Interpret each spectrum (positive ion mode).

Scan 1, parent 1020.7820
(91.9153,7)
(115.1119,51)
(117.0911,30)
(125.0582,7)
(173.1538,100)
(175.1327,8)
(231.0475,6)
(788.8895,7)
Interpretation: By mass alone: 117.0911 C6H13O2+, 115.1119 C7H15O+. Formula: undetermined. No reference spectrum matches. RT = 6.0 min

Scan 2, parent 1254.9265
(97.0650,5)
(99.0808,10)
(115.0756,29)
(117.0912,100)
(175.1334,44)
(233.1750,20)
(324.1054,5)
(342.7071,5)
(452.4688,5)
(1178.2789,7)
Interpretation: [M+NH4]+ of C63H128O22, probably CC(O)COC(C)COC(C)COC(C)COC(C)COC(C)COC(C)COC(C)COC(C)COC(C)COC(C)COC(C)COC(C)COC(C)COC(C)COC(C)COC(C)COC(C)COC(C)COC(C)COC(C)CO. RT = 5.8 min.
Structure candidates for C63H128O22 [M+NH4]+, most likely first: CC(O)COC(C)COC(C)COC(C)COC(C)COC(C)COC(C)COC(C)COC(C)COC(C)COC(C)COC(C)COC(C)COC(C)COC(C)COC(C)COC(C)COC(C)COC(C)COC(C)COC(C)CO: 75% | other: 25%
Fragment ions: 97.0650 = C6H9O+ | 99.0808 = C6H11O+ | 115.0756 = C6H11O2+ | 117.0912 = C6H13O2+ | 175.1334 = C9H19O3+ | 233.1750 = C12H25O4+

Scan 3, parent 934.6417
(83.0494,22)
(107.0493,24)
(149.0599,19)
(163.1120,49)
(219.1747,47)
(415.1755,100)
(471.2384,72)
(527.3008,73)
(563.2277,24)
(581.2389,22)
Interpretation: [M+NH4]+ of C56H84O10, probably CC(C)(C)c1cc(CCC(=O)OCC(CO)(COC(=O)CCc2cc(C(C)(C)C)c(O)c(C(C)(C)C)c2)COC(=O)CCc2cc(C(C)(C)C)c(O)c(C(C)(C)C)c2)cc(C(C)(C)C)c1O. RT = 6.0 min.
Structure candidates for C56H84O10 [M+NH4]+, most likely first: CC(C)(C)c1cc(CCC(=O)OCC(CO)(COC(=O)CCc2cc(C(C)(C)C)c(O)c(C(C)(C)C)c2)COC(=O)CCc2cc(C(C)(C)C)c(O)c(C(C)(C)C)c2)cc(C(C)(C)C)c1O: 75% | other: 25%
Fragment ions: 83.0494 = C5H7O+ | 107.0493 = C7H7O+ hydroxybenzyl | 149.0599 = C9H9O2+ | 163.1120 = C11H15O+ | 219.1747 = C15H23O+ (*Cc1cc(C(C)(C)C)c(O)c(C(C)(C)C)c1) | 415.1755 = C23H27O7+ | 471.2384 = C27H35O7+ | 527.3008 = C31H43O7+ | 581.2389 = C32H37O10+

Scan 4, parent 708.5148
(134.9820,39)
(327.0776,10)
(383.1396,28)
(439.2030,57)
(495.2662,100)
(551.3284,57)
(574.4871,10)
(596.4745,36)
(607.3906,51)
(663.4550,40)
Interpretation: Precursor loses C2H7N to 663.4550. Formula: undetermined. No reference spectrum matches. RT = 7.7 min

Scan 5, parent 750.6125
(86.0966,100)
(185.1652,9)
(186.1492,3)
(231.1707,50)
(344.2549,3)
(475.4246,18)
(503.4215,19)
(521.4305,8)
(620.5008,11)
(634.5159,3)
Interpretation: Ion formula probably C42H80N5O6+. Another ion of the same compound would help confirm this. RT = 6.3 min.
Fragment ions: 86.0966 = C5H12N+ | 185.1652 = C10H21N2O+ | 231.1707 = C11H23N2O3+ | 503.4215 = C31H55N2O3+ | 620.5008 = C36H66N3O5+

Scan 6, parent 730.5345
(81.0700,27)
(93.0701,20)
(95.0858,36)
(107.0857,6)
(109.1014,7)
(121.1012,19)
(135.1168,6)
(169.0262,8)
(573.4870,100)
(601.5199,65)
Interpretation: Ion formula probably C40H77NO8P+. RT = 6.6 min.
Fragment ions: 81.0700 = C6H9+ | 93.0701 = C7H9+ | 95.0858 = C7H11+ | 107.0857 = C8H11+ | 109.1014 = C8H13+ | 121.1012 = C9H13+ | 135.1168 = C10H15+ | 169.0262 = C4H10O5P+ | 573.4870 = C37H65O4+ | 601.5199 = C39H69O4+

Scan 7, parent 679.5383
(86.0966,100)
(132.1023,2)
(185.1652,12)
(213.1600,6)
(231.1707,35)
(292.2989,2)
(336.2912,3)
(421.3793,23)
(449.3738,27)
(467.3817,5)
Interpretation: Ion formula probably C38H71N4O6+. RT = 6.0 min.
Fragment ions: 86.0966 = C5H12N+ | 185.1652 = C10H21N2O+ | 213.1600 = C11H21N2O2+ | 231.1707 = C11H23N2O3+ | 421.3793 = C26H49N2O2+ | 449.3738 = C27H49N2O3+ | 467.3817 = C22H51N4O6+

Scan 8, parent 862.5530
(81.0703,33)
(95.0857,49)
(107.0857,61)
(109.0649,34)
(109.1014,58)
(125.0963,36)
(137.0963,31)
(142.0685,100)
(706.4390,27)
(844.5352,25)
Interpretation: By mass alone: 137.0963 C9H13O+, 125.0963 C8H13O+, 109.1014 C8H13+, 107.0857 C8H11+, 95.0857 C7H11+, 81.0703 C6H9+. Formula: undetermined. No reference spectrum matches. RT = 6.0 min

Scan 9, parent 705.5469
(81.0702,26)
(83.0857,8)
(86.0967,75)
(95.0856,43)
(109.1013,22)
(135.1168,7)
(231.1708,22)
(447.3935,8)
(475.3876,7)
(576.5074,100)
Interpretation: By mass alone: 135.1168 C10H15+, 109.1013 C8H13+, 95.0856 C7H11+, 86.0967 C5H12N+, 83.0857 C6H11+, 81.0702 C6H9+. Formula: undetermined. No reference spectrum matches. RT = 6.0 min

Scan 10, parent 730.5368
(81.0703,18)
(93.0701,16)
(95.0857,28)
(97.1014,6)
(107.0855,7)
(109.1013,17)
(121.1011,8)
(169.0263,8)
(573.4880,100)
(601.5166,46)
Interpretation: Ion formula probably C40H77NO8P+. RT = 6.1 min.
Fragment ions: 81.0703 = C6H9+ | 93.0701 = C7H9+ | 95.0857 = C7H11+ | 97.1014 = C7H13+ | 107.0855 = C8H11+ | 109.1013 = C8H13+ | 121.1011 = C9H13+ | 169.0263 = C4H10O5P+ | 573.4880 = C37H65O4+ | 601.5166 = C39H69O4+

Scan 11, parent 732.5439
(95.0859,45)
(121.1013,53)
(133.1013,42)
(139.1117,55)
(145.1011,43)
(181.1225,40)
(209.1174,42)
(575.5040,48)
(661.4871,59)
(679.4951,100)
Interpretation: By mass alone: 145.1011 C11H13+, 133.1013 C10H13+, 121.1013 C9H13+, 95.0859 C7H11+. Formula: undetermined. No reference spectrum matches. RT = 5.9 min

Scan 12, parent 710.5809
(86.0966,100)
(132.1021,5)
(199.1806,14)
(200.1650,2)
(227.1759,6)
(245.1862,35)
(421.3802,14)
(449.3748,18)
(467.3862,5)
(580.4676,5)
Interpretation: Ion formula probably C39H76N5O6+. RT = 6.1 min.
Structure candidates for C39H72N4O6 [M+NH4]+, most likely first: CCCCCCCCCCCCC1CC(=O)NC(CC(C)C)C(=O)NC(CC(C)C)C(=O)NC(CC(C)C)C(=O)NC(CC(C)C)C(=O)O1 (in silico): 10% | other: 90%
Fragment ions: 86.0966 = C5H12N+ | 132.1021 = C6H14NO2+ | 199.1806 = C11H23N2O+ | 227.1759 = C12H23N2O2+ | 245.1862 = C12H25N2O3+ | 421.3802 = C26H49N2O2+ | 449.3748 = C27H49N2O3+ | 467.3862 = C27H51N2O4+ | 580.4676 = C33H62N3O5+

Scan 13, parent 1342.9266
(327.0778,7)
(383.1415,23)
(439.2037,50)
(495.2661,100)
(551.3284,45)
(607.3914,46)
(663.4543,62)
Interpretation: Tentatively Tris(2,4-di-tert-butylphenyl)phosphate, CC(C)(C)c1ccc(OP(=O)(Oc2ccc(C(C)(C)C)cc2C(C)(C)C)Oc2ccc(C(C)(C)C)cc2C(C)(C)C)c(C(C)(C)C)c1 (C42H63O4P, [2M+NH4]+). Another ion of the same compound would help confirm this. RT = 7.6 min

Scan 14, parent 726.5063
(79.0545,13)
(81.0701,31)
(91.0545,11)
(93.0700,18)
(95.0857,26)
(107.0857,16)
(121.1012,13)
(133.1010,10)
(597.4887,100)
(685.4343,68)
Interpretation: Ion formula probably C40H73NO8P+. A better scan would help confirm this. RT = 7.7 min.
Fragment ions: 79.0545 = C6H7+ | 81.0701 = C6H9+ | 91.0545 = C7H7+ | 93.0700 = C7H9+ | 95.0857 = C7H11+ | 107.0857 = C8H11+ | 121.1012 = C9H13+ | 133.1010 = C10H13+

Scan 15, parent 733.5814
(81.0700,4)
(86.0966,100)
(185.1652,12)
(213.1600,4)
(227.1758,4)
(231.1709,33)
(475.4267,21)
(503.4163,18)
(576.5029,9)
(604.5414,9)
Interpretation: C42H77N4O6+; most likely C42H76N4O6 as [M+H]+. No structure assigned. A better scan would help confirm this. RT = 6.3 min.
Fragment ions: 81.0700 = C6H9+ | 86.0966 = C5H12N+ | 185.1652 = C10H21N2O+ | 213.1600 = C11H21N2O2+ | 227.1758 = C12H23N2O2+ | 231.1709 = C11H23N2O3+ | 475.4267 = C30H55N2O2+ | 503.4163 = C26H55N4O5+ | 604.5414 = C37H70N3O3+

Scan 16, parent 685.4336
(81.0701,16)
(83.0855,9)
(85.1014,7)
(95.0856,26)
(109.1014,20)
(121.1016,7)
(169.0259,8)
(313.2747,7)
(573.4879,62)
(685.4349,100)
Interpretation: Ion formula probably C42H63NaO4P+. Another ion of the same compound would help confirm this. RT = 7.7 min.
Fragment ions: 81.0701 = C6H9+ | 83.0855 = C6H11+ | 85.1014 = C6H13+ | 95.0856 = C7H11+ | 109.1014 = C8H13+ | 121.1016 = C9H13+ | 685.4349 = C42H63NaO4P+ precursor

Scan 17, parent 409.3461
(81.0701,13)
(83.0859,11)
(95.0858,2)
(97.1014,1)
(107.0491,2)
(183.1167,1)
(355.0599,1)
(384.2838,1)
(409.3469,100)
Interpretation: [M+H]+ of C29H44O; a weak lead is CCC(C=CC(C)C1CCC2C3C(=O)C=C4C=CCCC4(C)C3CCC12C)C(C)C or something close to it. Class: Steroids and steroid derivatives. RT = 7.0 min.
Structure candidates for C29H44O [M+H]+, most likely first: CCC(C=CC(C)C1CCC2C3C(=O)C=C4C=CCCC4(C)C3CCC12C)C(C)C: 43% | CCC(C=CC(C)C1CCC2C3CC(=O)C4=CC=CCC4(C)C3CCC12C)C(C)C: 16% | other: 41%
Fragment ions: 81.0701 = C6H9+ | 83.0859 = C6H11+ | 95.0858 = C7H11+ | 97.1014 = C7H13+ | 107.0491 = C7H7O+ | 183.1167 = C14H15+ | 409.3469 = C29H45O+ precursor

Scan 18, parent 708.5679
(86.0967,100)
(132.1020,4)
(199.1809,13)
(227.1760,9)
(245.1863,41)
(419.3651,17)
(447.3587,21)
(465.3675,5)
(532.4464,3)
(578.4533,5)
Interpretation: By mass alone: 86.0967 C5H12N+. Formula candidates: C44H74N3O4+, score 0.15. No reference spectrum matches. RT = 5.8 min

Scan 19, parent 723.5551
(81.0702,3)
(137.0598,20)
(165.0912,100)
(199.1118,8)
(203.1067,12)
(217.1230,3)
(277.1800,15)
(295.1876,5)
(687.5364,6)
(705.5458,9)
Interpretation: Formula candidates: C46H75O6+, score 0.89. The first would be C46H74O6 as [M+H]+. Under C46H75O6+: fragment formulas: 705.5458 C46H73O5+, 687.5364 C46H71O4+, 277.1800 C17H25O3+, 203.1067 C13H15O2+, 199.1118 C14H15O+, 165.0912 C10H13O2+, 137.0598 C8H9O2+. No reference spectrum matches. RT = 6.6 min

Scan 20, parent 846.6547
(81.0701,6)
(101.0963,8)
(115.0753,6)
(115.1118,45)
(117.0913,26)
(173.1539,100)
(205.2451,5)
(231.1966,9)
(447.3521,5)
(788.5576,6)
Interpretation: C43H92NO14+; most likely C43H88O14 as [M+NH4]+. No structure assigned. Class: Organooxygen compounds. RT = 5.7 min.
Structure candidates for C43H88O14 [M+NH4]+, most likely first: CCCCOCC(C)OCC(C)OCC(C)OCC(C)OCC(C)OCC(C)OCC(C)OCC(C)OCC(C)OCC(C)OCC(C)OCC(C)OCC(C)O (in silico): 17% | CCCCOC(C)COC(C)COC(C)COC(C)COC(C)COC(C)COC(C)COC(C)COC(C)COC(C)COC(C)COC(C)COC(C)CO: 9% | other: 74%
Fragment ions: 81.0701 = C6H9+ | 101.0963 = C6H13O+ | 115.0753 = C6H11O2+ | 115.1118 = C7H15O+ | 117.0913 = C6H13O2+ | 173.1539 = C10H21O2+ | 231.1966 = C13H27O3+

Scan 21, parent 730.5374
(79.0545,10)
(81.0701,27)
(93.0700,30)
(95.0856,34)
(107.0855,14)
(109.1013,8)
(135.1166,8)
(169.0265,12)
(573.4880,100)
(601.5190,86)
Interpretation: Ion formula probably C40H77NO8P+. RT = 6.9 min.
Fragment ions: 79.0545 = C6H7+ | 81.0701 = C6H9+ | 93.0700 = C7H9+ | 95.0856 = C7H11+ | 107.0855 = C8H11+ | 109.1013 = C8H13+ | 135.1166 = C10H15+ | 169.0265 = C4H10O5P+ | 573.4880 = C37H65O4+ | 601.5190 = C39H69O4+

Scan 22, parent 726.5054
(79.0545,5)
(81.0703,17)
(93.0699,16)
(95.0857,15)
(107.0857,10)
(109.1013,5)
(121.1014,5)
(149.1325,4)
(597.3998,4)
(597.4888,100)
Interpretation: [M+NH4]+ of C40H69O8P; a weak lead is CCC=CCC=CCC=CCCCCCCCC(=O)OC(COC(=O)CCCCCCCC=CCC=CCCCCC)COP(=O)(O)OC or something close to it. Class: Glycerophospholipids. RT = 6.6 min.
Structure candidates for C40H69O8P [M+NH4]+, most likely first: CCC=CCC=CCC=CCCCCCCCC(=O)OC(COC(=O)CCCCCCCC=CCC=CCCCCC)COP(=O)(O)OC: 65% | CCC=CCC=CCC=CCCCCCCCCCC(=O)OC(COC(=O)CCCCCCCC=CCC=CCCC)COP(=O)(O)OC: 4% | other: 31%
Fragment ions: 79.0545 = C6H7+ | 81.0703 = C6H9+ | 93.0699 = C7H9+ | 95.0857 = C7H11+ | 107.0857 = C8H11+ | 109.1013 = C8H13+ | 121.1014 = C9H13+

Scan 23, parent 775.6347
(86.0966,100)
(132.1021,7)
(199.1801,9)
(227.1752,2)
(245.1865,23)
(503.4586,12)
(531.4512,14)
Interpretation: C45H83N4O6+; most likely C45H82N4O6 as [M+H]+. No structure assigned. RT = 6.8 min.
Fragment ions: 86.0966 = C5H12N+ | 132.1021 = C6H14NO2+ | 199.1801 = C11H23N2O+ | 245.1865 = C12H25N2O3+ | 503.4586 = C32H59N2O2+

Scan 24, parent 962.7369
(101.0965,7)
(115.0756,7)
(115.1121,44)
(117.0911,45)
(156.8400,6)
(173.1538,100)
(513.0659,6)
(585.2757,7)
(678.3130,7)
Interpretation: Ion formula probably C49H104NO16+. RT = 5.9 min.
Structure candidates for C49H100O16 [M+NH4]+, most likely first: CCCCOCC(C)OCC(C)OCC(C)OCC(C)OCC(C)OCC(C)OCC(C)OCC(C)OCC(C)OCC(C)OCC(C)OCC(C)OCC(C)OCC(C)OCC(C)O (in silico): 13% | other: 87%
Fragment ions: 101.0965 = C6H13O+ | 115.0756 = C6H11O2+ | 115.1121 = C7H15O+ | 117.0911 = C6H13O2+ | 173.1538 = C10H21O2+

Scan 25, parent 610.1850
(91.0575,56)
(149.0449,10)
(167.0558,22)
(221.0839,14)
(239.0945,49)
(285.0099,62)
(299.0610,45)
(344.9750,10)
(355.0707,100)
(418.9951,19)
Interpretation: Likely siloxane background ion. RT = 7.3 min

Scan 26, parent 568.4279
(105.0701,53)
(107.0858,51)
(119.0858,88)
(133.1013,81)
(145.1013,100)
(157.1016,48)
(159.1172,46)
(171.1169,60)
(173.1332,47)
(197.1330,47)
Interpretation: By mass alone: 173.1332 C13H17+, 171.1169 C13H15+, 159.1172 C12H15+, 157.1016 C12H13+, 145.1013 C11H13+, 133.1013 C10H13+, 119.0858 C9H11+, 107.0858 C8H11+, 105.0701 C8H9+. Formula candidates: C36H59NO2P+, score 0.12. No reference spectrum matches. RT = 6.0 min

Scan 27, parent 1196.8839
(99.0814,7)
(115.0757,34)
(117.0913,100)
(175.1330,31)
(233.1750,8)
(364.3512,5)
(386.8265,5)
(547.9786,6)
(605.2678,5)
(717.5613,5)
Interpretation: C60H126NO21+; most likely C60H122O21 as [M+NH4]+. No structure assigned. RT = 5.7 min.
Structure candidates for C60H122O21 [M+NH4]+, most likely first: CC(O)COC(C)COC(C)COC(C)COC(C)COC(C)COC(C)COC(C)COC(C)COC(C)COC(C)COC(C)COC(C)COC(C)COC(C)COC(C)COC(C)COC(C)COC(C)COC(C)CO: 48% | other: 52%
Fragment ions: 99.0814 = C6H11O+ | 115.0757 = C6H11O2+ | 117.0913 = C6H13O2+ | 175.1330 = C9H19O3+ | 233.1750 = C12H25O4+

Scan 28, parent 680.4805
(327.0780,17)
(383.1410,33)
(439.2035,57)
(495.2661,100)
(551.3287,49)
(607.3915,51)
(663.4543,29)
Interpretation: [M+NH4]+ of C42H63O4P, probably Tris(2,4-di-tert-butylphenyl)phosphate, CC(C)(C)c1ccc(OP(=O)(Oc2ccc(C(C)(C)C)cc2C(C)(C)C)Oc2ccc(C(C)(C)C)cc2C(C)(C)C)c(C(C)(C)C)c1. Class: Organic phosphoric acids and derivatives. RT = 7.6 min.
Structure candidates for C42H63O4P [M+NH4]+, most likely first: Tris(2,4-di-tert-butylphenyl)phosphate, CC(C)(C)c1ccc(OP(=O)(Oc2ccc(C(C)(C)C)cc2C(C)(C)C)Oc2ccc(C(C)(C)C)cc2C(C)(C)C)c(C(C)(C)C)c1: 84% | other: 16%
Fragment ions: 327.0780 = C18H16O4P+ | 383.1410 = C22H24O4P+ | 439.2035 = C26H32O4P+ | 495.2661 = C30H40O4P+ | 551.3287 = C34H48O4P+ | 607.3915 = C38H56O4P+ | 663.4543 = C42H64O4P+

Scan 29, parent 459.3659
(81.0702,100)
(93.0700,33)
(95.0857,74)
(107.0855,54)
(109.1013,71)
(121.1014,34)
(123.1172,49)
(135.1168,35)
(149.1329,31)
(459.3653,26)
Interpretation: Formula candidates: C30H51OS+, score 0.89. Under C30H51OS+: assigned ions: 149.1329 C11H17+, 135.1168 C10H15+, 123.1172 C9H15+, 121.1014 C9H13+, 109.1013 C8H13+, 107.0855 C8H11+, 95.0857 C7H11+, 93.0700 C7H9+, 81.0702 C6H9+. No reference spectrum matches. RT = 6.2 min

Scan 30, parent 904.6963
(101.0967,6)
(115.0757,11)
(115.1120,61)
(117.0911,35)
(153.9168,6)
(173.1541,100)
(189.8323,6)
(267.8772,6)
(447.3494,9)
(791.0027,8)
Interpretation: Ion formula probably C46H98NO15+. RT = 5.8 min.
Structure candidates for C46H94O15 [M+NH4]+, most likely first: CCCCOCC(C)OCC(C)OCC(C)OCC(C)OCC(C)OCC(C)OCC(C)OCC(C)OCC(C)OCC(C)OCC(C)OCC(C)OCC(C)OCC(C)O: 43% | CCCCOC(C)COC(C)COC(C)COC(C)COC(C)COC(C)COC(C)COC(C)COC(C)COC(C)COC(C)COC(C)COC(C)COC(C)CO: 9% | other: 48%
Fragment ions: 101.0967 = C6H13O+ | 115.0757 = C6H11O2+ | 115.1120 = C7H15O+ | 117.0911 = C6H13O2+ | 173.1541 = C10H21O2+

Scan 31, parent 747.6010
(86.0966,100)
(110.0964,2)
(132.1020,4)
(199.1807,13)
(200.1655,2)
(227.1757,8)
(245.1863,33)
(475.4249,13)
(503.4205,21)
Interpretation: Formula candidates: C41H84N2O7P+, score 0.58. The first would be C41H83N2O7P as [M+H]+. Under C41H84N2O7P+: fragment formulas: 503.4205 C29H60O4P+, 245.1863 C12H25N2O3+, 227.1757 C12H23N2O2+, 199.1807 C11H23N2O+, 86.0966 C5H12N+. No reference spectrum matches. RT = 6.4 min

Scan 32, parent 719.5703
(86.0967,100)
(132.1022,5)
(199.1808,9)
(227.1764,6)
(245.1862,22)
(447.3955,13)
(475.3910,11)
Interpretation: Formula candidates: C39H80N2O7P+, score 0.65. The first would be C39H79N2O7P as [M+H]+. Under C39H80N2O7P+: fragments: 475.3910 C27H56O4P+, 447.3955 C26H56O3P+, 245.1862 C12H25N2O3+, 227.1764 C12H23N2O2+, 199.1808 C11H23N2O+, 132.1022 C6H14NO2+, 86.0967 C5H12N+. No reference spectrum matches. RT = 6.1 min

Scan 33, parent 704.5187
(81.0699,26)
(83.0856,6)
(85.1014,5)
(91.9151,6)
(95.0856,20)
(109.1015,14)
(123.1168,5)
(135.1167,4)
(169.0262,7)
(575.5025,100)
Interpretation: [M+NH4]+ of C38H71O8P; a weak lead is CCCCCC=CCC=CCCCCCCCC(=O)OC(COC(=O)CCCCCCCCCCCCCCC)COP(=O)(O)OC or something close to it. Class: Glycerophospholipids. RT = 6.7 min.
Structure candidates for C38H71O8P [M+NH4]+, most likely first: CCCCCC=CCC=CCCCCCCCC(=O)OC(COC(=O)CCCCCCCCCCCCCCC)COP(=O)(O)OC: 54% | CCCCCC=CCC=CCCCCCCCC(=O)OCC(COP(=O)(O)OC)OC(=O)CCCCCCCCCCCCCCC (in silico): 4% | CCCCCC=CCCCCCCCC(=O)OCC(COP(=O)(O)OC)OC(=O)CCCCCCCC=CCCCCCCCCC: 3% | other: 39%
Fragment ions: 81.0699 = C6H9+ | 83.0856 = C6H11+ | 85.1014 = C6H13+ | 95.0856 = C7H11+ | 109.1015 = C8H13+ | 123.1168 = C9H15+ | 135.1167 = C10H15+ | 169.0262 = C4H10O5P+ | 575.5025 = C37H67O4+

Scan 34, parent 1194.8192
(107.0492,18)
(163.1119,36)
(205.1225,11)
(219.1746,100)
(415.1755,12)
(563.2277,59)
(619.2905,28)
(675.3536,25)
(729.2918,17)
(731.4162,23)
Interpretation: [M+NH4]+ of C73H108O12, probably Antioxidant 1010, CC(C)(C)c1cc(CCC(=O)OCC(COC(=O)CCc2cc(C(C)(C)C)c(O)c(C(C)(C)C)c2)(COC(=O)CCc2cc(C(C)(C)C)c(O)c(C(C)(C)C)c2)COC(=O)CCc2cc(C(C)(C)C)c(O)c(C(C)(C)C)c2)cc(C(C)(C)C)c1O. RT = 6.7 min.
Structure candidates for C73H108O12 [M+NH4]+, most likely first: Antioxidant 1010, CC(C)(C)c1cc(CCC(=O)OCC(COC(=O)CCc2cc(C(C)(C)C)c(O)c(C(C)(C)C)c2)(COC(=O)CCc2cc(C(C)(C)C)c(O)c(C(C)(C)C)c2)COC(=O)CCc2cc(C(C)(C)C)c(O)c(C(C)(C)C)c2)cc(C(C)(C)C)c1O: 85% | other: 15%
Fragment ions: 107.0492 = C7H7O+ hydroxybenzyl | 163.1119 = C11H15O+ | 205.1225 = C13H17O2+ | 219.1746 = C15H23O+ (*Cc1cc(C(C)(C)C)c(O)c(C(C)(C)C)c1) | 415.1755 = C23H27O7+ | 675.3536 = C40H51O9+ | 729.2918 = C41H45O12+ | 731.4162 = C44H59O9+

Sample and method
Organism or sample type: Cucumis melo
MS platform: Q Exactive
Study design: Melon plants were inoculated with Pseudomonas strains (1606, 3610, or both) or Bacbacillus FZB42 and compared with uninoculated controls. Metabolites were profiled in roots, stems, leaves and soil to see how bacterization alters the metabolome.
Material: root
Treatment: Pseudomonas 1606
Project: bacterized plants
Repository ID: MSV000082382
